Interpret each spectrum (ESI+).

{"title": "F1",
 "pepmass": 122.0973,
 "ms2": [[122.0953,113,"C8H12N+ precursor"],[117.9602,16],[116.0040,16],[115.9442,32],[113.9597,18],[110.0359,26],[108.0219,23],[106.0747,62],[105.0699,999,"C8H9+ (loss of NH3)"],[103.0553,14],[102.9670,18],[99.9473,62],[97.9527,16],[90.9493,62],[88.0262,30],[80.0528,24]]}
Assignment: Ion formula C8H12N+; adduct and structure open. A better scan would help confirm this. Observed at 765 s.

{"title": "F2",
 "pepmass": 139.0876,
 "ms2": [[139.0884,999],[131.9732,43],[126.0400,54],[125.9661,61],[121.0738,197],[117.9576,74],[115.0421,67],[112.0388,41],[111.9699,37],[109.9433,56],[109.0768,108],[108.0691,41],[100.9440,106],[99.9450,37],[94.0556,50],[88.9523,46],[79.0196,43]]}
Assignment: Mass differences fit CH2O to 109.0768. Fragments with one fitting formula: 109.0768 C6H9N2+. Observed at 766 s.

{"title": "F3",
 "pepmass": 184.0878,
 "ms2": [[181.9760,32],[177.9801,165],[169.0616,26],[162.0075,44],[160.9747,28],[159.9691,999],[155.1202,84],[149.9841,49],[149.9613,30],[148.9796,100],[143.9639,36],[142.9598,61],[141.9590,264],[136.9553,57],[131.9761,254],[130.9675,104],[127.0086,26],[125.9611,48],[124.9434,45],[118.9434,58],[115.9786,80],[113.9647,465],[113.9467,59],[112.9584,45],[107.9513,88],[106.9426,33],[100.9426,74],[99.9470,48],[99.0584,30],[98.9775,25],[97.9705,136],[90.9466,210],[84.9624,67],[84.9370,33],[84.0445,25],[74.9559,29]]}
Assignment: Reads as inorganic or metal-containing ion. Observed at 771 s.

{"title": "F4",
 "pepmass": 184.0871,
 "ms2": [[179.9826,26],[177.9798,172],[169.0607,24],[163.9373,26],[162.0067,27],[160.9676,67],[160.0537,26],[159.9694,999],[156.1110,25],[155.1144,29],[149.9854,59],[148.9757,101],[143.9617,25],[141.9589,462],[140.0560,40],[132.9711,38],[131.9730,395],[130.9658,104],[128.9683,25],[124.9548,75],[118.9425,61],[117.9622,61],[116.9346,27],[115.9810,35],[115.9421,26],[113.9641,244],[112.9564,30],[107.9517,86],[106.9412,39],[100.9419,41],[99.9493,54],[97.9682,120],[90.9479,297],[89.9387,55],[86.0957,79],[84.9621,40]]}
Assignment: Reads as inorganic or metal-containing ion. Observed at 775 s.

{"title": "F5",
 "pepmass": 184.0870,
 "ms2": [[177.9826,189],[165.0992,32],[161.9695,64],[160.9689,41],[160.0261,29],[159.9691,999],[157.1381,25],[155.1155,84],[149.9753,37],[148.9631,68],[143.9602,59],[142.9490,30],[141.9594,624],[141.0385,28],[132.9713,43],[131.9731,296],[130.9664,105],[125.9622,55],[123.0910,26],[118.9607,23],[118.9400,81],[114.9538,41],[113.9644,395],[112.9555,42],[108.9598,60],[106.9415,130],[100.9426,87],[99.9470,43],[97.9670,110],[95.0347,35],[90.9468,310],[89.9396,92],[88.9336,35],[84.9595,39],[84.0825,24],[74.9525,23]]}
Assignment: Reads as inorganic or metal-containing ion. Observed at 775 s.

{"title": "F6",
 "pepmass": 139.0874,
 "ms2": [[139.0862,999,"C7H11N2O+ precursor"],[135.9753,45],[131.9541,49],[121.0747,195,"C7H9N2+ (loss of H2O)"],[120.0411,29],[111.0555,56,"C5H7N2O+ (loss of C2H4)"],[110.0605,43,"C6H8NO+ (loss of CH3N)"],[109.0735,125],[108.0593,42],[106.0525,27],[96.0661,34],[94.0659,51,"C6H8N+ (loss of CH3NO)"]]}
Assignment: Likely formula C7H10N2O ([M+H]+, ion C7H11N2O+). Observed at 778 s.
Candidates for C7H10N2O [M+H]+, with the chance of each: (5-ethenyl-1-methylimidazol-2-yl)methanol, C=Cc1cnc(CO)n1C: 9%; [2-(methylamino)-3-pyridinyl]methanol, CNc1ncccc1CO: 3%; [1-(1H-pyrazol-4-yl)cyclopropyl]methanol, OCC1(c2cn[nH]c2)CC1: 3%; not listed: 85%

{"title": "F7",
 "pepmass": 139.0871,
 "ms2": [[139.0869,999,"C7H11N2O+ precursor"],[129.9802,69],[122.0830,63],[121.0758,400,"C7H9N2+ (loss of H2O)"],[117.9372,69],[110.0838,98],[109.0775,117],[96.0662,164],[95.0603,72,"C5H7N2+ (loss of C2H4O)"],[94.0665,95,"C6H8N+ (loss of CH3NO)"]]}
Assignment: Likely formula C7H10N2O ([M+H]+, ion C7H11N2O+). Observed at 780 s.
Candidates for C7H10N2O [M+H]+, with the chance of each: 2-(3-methylpyrazin-2-yl)ethanol, Cc1nccnc1CCO: 15%; 2-(6-methylpyrazin-2-yl)ethanol, Cc1cncc(CCO)n1: 15%; 2-(5-methylpyrazin-2-yl)ethanol, Cc1cnc(CCO)cn1: 5%; 3-(2-methyl-1H-imidazol-5-yl)prop-2-en-1-ol, Cc1ncc(C=CCO)[nH]1: 3%; not listed: 62%

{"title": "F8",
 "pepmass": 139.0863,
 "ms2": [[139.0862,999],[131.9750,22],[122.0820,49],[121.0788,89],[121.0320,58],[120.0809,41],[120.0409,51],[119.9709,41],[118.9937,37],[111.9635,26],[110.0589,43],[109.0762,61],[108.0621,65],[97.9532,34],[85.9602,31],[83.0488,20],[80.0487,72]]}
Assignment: Best ion formula, uncertain: C7H11N2O+. Observed at 781 s.

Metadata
Source given for the study: Escherichia coli
MS platform: maXis 4G
Extract: solid-phase extraction, methanol eluate
Material: culture supernatant
Medium: tryptic soy broth
Study: AMG Bloom Attack
